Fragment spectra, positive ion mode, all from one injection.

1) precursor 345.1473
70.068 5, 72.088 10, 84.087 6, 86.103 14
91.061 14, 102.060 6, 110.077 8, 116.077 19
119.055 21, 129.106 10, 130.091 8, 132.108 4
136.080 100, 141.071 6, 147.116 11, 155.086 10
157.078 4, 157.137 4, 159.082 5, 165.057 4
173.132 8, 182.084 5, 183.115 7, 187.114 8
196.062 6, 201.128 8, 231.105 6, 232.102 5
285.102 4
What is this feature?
Composition C18H21N2O5+; not identified further. Much of the strong signal is not assigned to this ion. RT 2.3 min.

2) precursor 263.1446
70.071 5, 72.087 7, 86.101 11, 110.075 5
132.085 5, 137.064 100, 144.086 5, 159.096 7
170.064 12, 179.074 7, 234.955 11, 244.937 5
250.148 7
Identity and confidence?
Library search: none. Candidate ion formulas, none certain: C11H23N2O3S+ (53% of fragment height). RT 2.4 min.

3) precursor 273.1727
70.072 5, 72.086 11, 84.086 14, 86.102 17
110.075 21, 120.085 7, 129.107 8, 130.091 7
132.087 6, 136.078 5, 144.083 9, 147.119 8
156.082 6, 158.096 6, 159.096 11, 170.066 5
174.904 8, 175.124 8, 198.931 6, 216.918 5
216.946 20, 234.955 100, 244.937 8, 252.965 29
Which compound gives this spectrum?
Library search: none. Formula: undetermined. RT 2.3 min.

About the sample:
Species: Mus musculus
Instrument: impact
Study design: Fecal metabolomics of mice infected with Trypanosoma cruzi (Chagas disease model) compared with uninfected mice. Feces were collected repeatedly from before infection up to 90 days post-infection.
This injection: treatment: uninfected control; infection phase: pre; latitude and longitude as deposited: 32.84 N, 117.26 W; health: healthy; material: feces; extract: 50% methanol; method: LC-MS C18 positive ESI, maXis Impact; time: day 0 post-infection
